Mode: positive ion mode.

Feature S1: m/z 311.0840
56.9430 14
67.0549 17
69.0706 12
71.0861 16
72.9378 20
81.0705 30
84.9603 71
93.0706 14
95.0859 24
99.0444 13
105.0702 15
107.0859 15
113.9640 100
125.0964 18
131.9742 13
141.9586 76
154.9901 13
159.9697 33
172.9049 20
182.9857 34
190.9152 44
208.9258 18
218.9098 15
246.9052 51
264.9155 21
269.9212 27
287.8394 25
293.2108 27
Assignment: By mass alone: 107.0859 C8H11+, 105.0702 C8H9+, 95.0859 C7H11+, 93.0706 C7H9+, 81.0705 C6H9+, 71.0861 C5H11+, 69.0706 C5H9+, 67.0549 C5H7+. It comes off at 12.2 min.

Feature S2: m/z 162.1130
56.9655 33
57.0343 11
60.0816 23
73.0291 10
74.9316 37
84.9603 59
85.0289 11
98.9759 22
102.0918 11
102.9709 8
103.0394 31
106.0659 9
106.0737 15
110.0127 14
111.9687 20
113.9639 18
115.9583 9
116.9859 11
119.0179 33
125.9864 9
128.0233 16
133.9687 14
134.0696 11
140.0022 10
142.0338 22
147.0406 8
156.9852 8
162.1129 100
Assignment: Ion formula C7H16NO3+; adduct and structure open. Much of the strong signal is not assigned to this ion. It comes off at 12.2 min.

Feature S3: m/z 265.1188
55.0551 36 C4H7+
69.0706 28 C5H9+
71.0498 44 C4H7O+
79.0548 36 C6H7+
81.0704 54 C6H9+
84.9603 31
85.0654 35 C5H9O+
91.0546 32 C7H7+
93.0704 100 C7H9+
95.0497 36 C6H7O+
95.0859 59 C7H11+
97.0653 29 C6H9O+
99.0447 71 C5H7O2+
107.0859 30 C8H11+
109.0651 40 C7H9O+
119.0856 31 C9H11+
121.0650 28 C8H9O+
121.1011 44 C9H13+
123.0807 45 C8H11O+
131.0858 33 C10H11+
135.0808 30 C9H11O+
137.0963 32 C9H13O+
161.0957 41 C11H13O+
187.1128 30
205.1223 36
229.1228 38
247.1331 64
247.1696 34
Assignment: Ion formula probably C13H17N2O4+. This scan alone may not settle the call. It comes off at 12.2 min.
Possible structures for C13H16N2O4 [M+H]+ (probability): 0.17 Phenylacetylglutamine, NC(=O)CCC(NC(=O)Cc1ccccc1)C(=O)O | 0.83 something else

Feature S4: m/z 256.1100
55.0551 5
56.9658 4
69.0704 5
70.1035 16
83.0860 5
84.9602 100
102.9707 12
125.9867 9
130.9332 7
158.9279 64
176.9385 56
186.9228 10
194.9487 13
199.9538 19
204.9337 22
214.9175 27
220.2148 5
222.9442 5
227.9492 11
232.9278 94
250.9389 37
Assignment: Likely inorganic or metal-containing ion. It comes off at 12.2 min.

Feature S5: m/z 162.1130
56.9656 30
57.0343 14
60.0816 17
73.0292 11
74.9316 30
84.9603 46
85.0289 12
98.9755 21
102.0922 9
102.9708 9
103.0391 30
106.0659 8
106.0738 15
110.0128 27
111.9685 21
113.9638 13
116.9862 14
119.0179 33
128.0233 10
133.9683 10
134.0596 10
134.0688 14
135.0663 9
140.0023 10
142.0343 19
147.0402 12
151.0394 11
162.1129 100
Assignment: Ion formula C7H16NO3+; adduct and structure open. Much of the strong signal is not assigned to this ion. It comes off at 12.2 min.

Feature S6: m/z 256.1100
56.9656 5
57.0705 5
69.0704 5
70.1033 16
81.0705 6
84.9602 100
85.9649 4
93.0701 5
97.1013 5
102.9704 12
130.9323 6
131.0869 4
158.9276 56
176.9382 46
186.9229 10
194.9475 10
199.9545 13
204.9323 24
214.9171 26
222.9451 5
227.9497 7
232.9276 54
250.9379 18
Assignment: Likely inorganic or metal-containing ion. It comes off at 12.2 min.

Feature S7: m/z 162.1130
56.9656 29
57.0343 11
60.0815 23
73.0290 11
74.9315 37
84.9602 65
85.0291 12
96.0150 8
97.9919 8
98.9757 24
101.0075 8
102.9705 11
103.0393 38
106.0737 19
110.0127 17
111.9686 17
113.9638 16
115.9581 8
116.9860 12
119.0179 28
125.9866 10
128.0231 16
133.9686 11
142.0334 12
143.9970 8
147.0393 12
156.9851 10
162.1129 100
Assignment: Ion formula probably C7H16NO3+. Much of the strong signal is not assigned to this ion. It comes off at 12.2 min.

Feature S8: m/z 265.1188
55.0549 32 C4H7+
67.0548 56 C5H7+
71.0497 47 C4H7O+
79.0546 45 C6H7+
81.0704 67 C6H9+
83.0497 34 C5H7O+
85.0653 61 C5H9O+
91.0546 46 C7H7+
93.0703 100 C7H9+
95.0494 66 C6H7O+
95.0859 74 C7H11+
97.0651 36 C6H9O+
98.9758 41
99.0445 80 C5H7O2+
105.0701 47 C8H9+
107.0857 52 C8H11+
109.0653 36 C7H9O+
121.0649 50 C8H9O+
121.1012 37 C9H13+
123.0804 39 C8H11O+
131.0857 38 C10H11+
135.0803 48 C9H11O+
149.0959 36 C10H13O+
187.1119 47
205.1231 41
219.1380 33
229.1220 33
247.1325 68
Assignment: Ion formula probably C13H17N2O4+. This scan alone may not settle the call. It comes off at 12.2 min.
Possible structures for C13H16N2O4 [M+H]+ (probability): 0.17 Phenylacetylglutamine, NC(=O)CCC(NC(=O)Cc1ccccc1)C(=O)O | 0.83 something else

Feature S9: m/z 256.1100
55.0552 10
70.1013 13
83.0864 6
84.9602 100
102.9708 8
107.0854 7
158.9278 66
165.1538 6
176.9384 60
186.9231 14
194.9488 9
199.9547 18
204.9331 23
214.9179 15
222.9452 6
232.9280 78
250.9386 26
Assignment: Likely inorganic or metal-containing ion. It comes off at 12.2 min.

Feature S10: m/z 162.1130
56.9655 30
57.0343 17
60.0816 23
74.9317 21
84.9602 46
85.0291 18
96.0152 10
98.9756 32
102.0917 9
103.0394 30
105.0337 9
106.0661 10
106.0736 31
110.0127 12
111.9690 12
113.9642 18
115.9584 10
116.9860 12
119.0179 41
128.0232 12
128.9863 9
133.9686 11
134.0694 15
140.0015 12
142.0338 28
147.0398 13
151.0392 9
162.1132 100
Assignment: Ion formula C7H16NO3+; adduct and structure open. Much of the strong signal is not assigned to this ion. It comes off at 12.2 min.

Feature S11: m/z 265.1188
67.0549 41 C5H7+
69.0706 31 C5H9+
71.0498 40 C4H7O+
81.0704 76 C6H9+
83.0497 43 C5H7O+
85.0654 53 C5H9O+
93.0704 73 C7H9+
95.0496 55 C6H7O+
95.0860 56 C7H11+
99.0445 100 C5H7O2+
105.0700 62 C8H9+
107.0859 45 C8H11+
109.0651 56 C7H9O+
119.0857 31 C9H11+
121.1010 41 C9H13+
123.0808 47 C8H11O+
131.0856 38 C10H11+
135.0805 44 C9H11O+
145.0651 32 C10H9O+
145.1013 32 C11H13+
147.0804 41 C10H11O+
149.0960 33 C10H13O+
161.0960 50 C11H13O+
187.1118 35
205.1229 61
229.1219 32
247.1319 77
247.1694 30
Assignment: Ion formula probably C13H17N2O4+. This scan alone may not settle the call. It comes off at 12.2 min.
Possible structures for C13H16N2O4 [M+H]+ (probability): 0.17 Phenylacetylglutamine, NC(=O)CCC(NC(=O)Cc1ccccc1)C(=O)O | 0.83 something else

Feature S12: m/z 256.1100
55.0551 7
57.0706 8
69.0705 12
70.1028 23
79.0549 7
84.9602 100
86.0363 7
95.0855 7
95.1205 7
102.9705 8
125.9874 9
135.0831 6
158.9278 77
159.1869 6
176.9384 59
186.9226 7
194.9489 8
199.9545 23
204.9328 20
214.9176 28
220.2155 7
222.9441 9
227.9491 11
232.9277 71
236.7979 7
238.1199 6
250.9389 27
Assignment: Likely inorganic or metal-containing ion. It comes off at 12.2 min.

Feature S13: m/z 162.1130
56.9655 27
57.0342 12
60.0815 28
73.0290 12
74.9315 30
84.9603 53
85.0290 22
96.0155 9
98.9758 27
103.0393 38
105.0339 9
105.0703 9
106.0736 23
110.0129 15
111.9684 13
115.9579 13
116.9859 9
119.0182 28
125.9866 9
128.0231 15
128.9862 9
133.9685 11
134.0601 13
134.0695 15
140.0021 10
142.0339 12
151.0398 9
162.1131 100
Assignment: Ion formula probably C7H16NO3+. It comes off at 12.2 min.

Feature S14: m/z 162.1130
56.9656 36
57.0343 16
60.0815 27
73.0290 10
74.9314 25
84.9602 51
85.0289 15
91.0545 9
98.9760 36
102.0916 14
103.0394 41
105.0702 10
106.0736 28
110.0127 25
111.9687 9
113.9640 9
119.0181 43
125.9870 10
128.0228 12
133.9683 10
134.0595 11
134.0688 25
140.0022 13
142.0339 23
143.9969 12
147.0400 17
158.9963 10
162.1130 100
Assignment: Ion formula C7H16NO3+; adduct and structure open. Much of the strong signal is not assigned to this ion. It comes off at 12.2 min.

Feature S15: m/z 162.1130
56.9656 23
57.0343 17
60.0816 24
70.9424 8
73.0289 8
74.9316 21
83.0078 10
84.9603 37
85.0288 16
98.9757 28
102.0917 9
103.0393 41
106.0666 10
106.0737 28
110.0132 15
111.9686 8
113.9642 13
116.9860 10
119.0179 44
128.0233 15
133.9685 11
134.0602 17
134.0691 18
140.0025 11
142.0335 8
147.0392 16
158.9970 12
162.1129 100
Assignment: Ion formula C7H16NO3+; adduct and structure open. It comes off at 12.2 min.

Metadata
Acquired on: Q Exactive Plus
Run type: pooled QC
Dataset: Swabbing Project Massive Documents data
